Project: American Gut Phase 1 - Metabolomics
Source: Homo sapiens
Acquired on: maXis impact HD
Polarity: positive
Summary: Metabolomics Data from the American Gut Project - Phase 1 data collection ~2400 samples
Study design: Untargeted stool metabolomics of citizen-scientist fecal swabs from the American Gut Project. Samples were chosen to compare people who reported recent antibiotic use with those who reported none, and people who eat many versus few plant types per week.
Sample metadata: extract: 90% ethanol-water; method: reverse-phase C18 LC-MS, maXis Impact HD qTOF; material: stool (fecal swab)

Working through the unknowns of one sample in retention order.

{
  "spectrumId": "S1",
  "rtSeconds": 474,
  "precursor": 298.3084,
  "msms": [[83.0830, 6], [84.0786, 2], [85.0888, 2], [89.0603, 2], [95.0823, 2], [97.0976, 4], [98.0930, 2], [102.0919, 1], [135.1140, 2], [187.0645, 4], [187.1498, 2], [215.8808, 1], [223.1662, 2], [251.2322, 2], [255.8888, 1], [256.1794, 2], [256.2623, 100, "C16H34NO+ (loss of C3H6)"], [257.2655, 23], [258.2749, 1], [283.1725, 2], [296.2958, 3], [298.3109, 59, "precursor"]]
}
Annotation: Likely formula C19H39NO ([M+H]+, ion C19H40NO+). This scan alone may not settle the call. Confidence 0.82.

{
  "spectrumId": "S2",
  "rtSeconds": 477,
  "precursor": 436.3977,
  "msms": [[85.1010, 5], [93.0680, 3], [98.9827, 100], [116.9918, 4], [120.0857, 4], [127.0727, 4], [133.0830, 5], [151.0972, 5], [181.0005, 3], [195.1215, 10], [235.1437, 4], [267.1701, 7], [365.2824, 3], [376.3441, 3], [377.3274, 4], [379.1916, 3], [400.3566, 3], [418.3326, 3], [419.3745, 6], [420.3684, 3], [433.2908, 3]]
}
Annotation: Ion formula probably C24H54NO5+. This scan alone may not settle the call. Some main peaks are unassigned, so the spectrum may be mixed.

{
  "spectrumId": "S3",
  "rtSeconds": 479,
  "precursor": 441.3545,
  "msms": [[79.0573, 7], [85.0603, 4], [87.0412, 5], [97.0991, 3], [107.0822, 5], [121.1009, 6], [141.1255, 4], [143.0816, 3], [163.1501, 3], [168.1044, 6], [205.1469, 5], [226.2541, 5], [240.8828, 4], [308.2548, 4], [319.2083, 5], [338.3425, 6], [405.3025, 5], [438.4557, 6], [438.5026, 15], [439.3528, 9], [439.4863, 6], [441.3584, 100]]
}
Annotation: Ion formula probably C26H49O5+. This scan alone may not settle the call.

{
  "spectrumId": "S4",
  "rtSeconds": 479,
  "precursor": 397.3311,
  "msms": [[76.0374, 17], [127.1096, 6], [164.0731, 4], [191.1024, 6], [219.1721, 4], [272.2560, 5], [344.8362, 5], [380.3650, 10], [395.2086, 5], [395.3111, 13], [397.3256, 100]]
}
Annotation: Ion formula probably C22H46NaO4+. This ion alone may not settle the call.

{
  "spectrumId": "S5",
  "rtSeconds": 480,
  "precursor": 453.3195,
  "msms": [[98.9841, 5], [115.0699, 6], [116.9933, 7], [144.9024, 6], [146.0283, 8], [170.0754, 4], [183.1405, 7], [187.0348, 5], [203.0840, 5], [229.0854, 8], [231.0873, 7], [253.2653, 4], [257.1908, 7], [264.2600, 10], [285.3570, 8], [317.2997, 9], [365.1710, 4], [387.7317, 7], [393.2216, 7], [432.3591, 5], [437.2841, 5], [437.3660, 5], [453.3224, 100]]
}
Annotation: Ion formula probably C26H45O6+. This scan alone may not settle the call.

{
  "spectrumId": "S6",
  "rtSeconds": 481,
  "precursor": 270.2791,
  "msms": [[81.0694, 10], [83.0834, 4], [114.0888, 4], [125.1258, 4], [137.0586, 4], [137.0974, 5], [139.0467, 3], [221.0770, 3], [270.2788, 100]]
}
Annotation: Ion formula probably C17H36NO+.

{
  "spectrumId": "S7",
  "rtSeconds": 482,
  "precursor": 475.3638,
  "msms": [[87.0409, 8], [103.0388, 7, "C4H7O3+"], [125.0968, 6, "C8H13O+"], [133.0829, 10], [138.9682, 6], [146.9109, 8], [151.1443, 7], [152.1054, 6], [163.0972, 5, "C7H15O4+"], [177.1057, 7], [199.1401, 8], [204.1081, 9], [209.1024, 6, "C8H17O6+"], [215.1178, 5], [218.1194, 6], [223.0641, 8], [267.1819, 6], [279.1189, 4], [283.2584, 13], [297.7383, 7], [309.9120, 6], [311.2268, 6], [311.2941, 100, "C20H39O2+ (loss of C6H12O5)"], [312.2309, 8], [312.2984, 32], [368.2022, 5], [376.8970, 5], [411.1558, 6], [432.4049, 9], [435.3297, 8, "C23H47O7+ (loss of C3H4)"], [443.3166, 5], [458.3401, 6], [459.3973, 5], [472.3216, 5]]
}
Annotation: Ion formula probably C26H51O7+. This scan alone may not settle the call. Confidence 0.89.

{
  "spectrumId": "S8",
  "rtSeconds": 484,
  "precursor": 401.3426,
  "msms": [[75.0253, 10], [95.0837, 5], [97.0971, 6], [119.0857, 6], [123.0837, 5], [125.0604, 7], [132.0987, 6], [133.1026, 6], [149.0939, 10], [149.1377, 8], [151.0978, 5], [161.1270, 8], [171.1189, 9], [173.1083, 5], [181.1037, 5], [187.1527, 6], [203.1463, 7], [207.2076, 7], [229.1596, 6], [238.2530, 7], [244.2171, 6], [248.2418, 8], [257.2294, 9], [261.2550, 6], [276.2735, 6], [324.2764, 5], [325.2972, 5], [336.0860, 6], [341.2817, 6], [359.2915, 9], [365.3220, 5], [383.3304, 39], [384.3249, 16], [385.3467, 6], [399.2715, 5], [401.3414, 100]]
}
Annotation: Ion formula probably C27H45O2+.

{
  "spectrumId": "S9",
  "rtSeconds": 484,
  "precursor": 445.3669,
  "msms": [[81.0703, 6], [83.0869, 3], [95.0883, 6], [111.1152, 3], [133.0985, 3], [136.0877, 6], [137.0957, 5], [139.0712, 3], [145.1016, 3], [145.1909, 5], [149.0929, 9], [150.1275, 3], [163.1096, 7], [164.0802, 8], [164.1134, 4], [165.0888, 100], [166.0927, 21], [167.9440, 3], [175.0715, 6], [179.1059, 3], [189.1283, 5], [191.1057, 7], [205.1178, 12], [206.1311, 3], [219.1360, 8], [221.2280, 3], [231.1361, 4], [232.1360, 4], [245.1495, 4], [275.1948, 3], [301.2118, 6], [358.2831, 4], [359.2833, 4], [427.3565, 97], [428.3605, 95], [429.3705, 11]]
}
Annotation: Composition C29H49O3+; not identified further. This scan alone may not settle the call. Some main peaks are unassigned, so the spectrum may be mixed.

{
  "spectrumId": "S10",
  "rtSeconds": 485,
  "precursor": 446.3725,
  "msms": [[97.1023, 14], [98.9863, 16], [122.0714, 11, "C6H8N3+"], [127.1183, 12], [133.0971, 7, "C5H13N2O2+"], [136.0845, 8], [137.0947, 16, "C7H11N3+•"], [139.1083, 9], [149.0955, 30, "C10H13O+"], [159.1430, 11], [164.0836, 25, "C10H12O2+•"], [165.0884, 100, "C8H11N3O+•"], [166.0931, 23], [167.0998, 7], [173.0913, 13], [183.0618, 8], [189.1269, 8, "C13H17O+"], [191.1036, 19], [203.1038, 9], [205.1236, 17], [217.1294, 8], [232.1429, 12, "C13H18N3O+"], [256.1679, 10], [283.2664, 17], [302.2180, 7], [359.0235, 11], [382.3668, 7], [387.3029, 9], [399.2386, 12], [399.3229, 8], [427.2971, 10], [427.3564, 71, "C27H45N3O+•"], [428.3617, 30], [429.3249, 9], [430.3747, 9], [446.3759, 10, "precursor"]]
}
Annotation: Ion formula probably C27H48N3O2+. This scan alone may not settle the call. Confidence 0.75.

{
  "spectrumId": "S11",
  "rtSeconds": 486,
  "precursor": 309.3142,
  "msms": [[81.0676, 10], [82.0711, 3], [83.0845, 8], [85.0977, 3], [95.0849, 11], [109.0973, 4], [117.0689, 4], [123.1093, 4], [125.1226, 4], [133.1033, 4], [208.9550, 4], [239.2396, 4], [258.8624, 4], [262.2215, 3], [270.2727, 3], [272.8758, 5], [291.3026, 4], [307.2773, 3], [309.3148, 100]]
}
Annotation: Composition C21H41O+; not identified further. This scan alone may not settle the call.

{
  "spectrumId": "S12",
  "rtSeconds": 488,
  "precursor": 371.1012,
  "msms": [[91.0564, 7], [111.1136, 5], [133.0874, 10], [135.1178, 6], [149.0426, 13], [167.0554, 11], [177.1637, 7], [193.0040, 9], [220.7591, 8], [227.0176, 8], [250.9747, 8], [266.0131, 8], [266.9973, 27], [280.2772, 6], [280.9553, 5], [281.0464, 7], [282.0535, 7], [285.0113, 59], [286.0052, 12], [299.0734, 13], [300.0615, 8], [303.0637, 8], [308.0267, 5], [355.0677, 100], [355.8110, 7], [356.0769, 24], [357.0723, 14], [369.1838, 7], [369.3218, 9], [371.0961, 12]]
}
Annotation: Reads as siloxane background ion. Confidence 0.95.

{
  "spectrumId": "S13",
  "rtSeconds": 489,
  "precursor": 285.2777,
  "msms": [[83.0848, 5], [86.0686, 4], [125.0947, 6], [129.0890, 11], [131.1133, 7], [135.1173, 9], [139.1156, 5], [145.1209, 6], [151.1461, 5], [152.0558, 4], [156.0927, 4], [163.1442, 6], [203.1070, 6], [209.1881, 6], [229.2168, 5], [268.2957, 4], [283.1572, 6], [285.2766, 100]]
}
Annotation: Composition C18H37O2+; not identified further. This scan alone may not settle the call.

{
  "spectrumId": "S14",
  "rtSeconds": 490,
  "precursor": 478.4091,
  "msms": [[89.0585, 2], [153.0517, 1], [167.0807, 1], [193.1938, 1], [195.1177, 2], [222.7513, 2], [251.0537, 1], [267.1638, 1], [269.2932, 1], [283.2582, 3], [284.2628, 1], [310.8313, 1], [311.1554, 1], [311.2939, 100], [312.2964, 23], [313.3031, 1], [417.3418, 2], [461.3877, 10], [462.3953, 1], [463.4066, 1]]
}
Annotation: Composition C26H56NO6+; not identified further. Some main peaks are unassigned, so the spectrum may be mixed.

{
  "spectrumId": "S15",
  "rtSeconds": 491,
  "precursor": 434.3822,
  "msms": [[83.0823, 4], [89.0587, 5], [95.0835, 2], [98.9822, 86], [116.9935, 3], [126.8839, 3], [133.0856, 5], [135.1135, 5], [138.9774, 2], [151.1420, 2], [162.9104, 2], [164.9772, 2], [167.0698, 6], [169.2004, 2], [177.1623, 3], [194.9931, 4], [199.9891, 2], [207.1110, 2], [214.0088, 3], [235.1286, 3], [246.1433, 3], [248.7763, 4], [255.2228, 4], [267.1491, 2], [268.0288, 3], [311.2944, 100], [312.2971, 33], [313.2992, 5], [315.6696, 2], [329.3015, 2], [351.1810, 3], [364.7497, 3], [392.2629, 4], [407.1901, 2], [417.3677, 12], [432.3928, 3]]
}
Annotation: Composition C24H52NO5+; not identified further. Some main peaks are unassigned, so the spectrum may be mixed.

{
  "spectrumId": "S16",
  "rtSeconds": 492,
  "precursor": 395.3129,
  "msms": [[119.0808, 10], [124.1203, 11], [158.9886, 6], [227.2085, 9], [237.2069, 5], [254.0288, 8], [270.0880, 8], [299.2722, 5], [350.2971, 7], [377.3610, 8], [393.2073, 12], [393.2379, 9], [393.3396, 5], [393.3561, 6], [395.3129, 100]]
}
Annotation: Ion formula probably C24H43O4+. This scan alone may not settle the call.
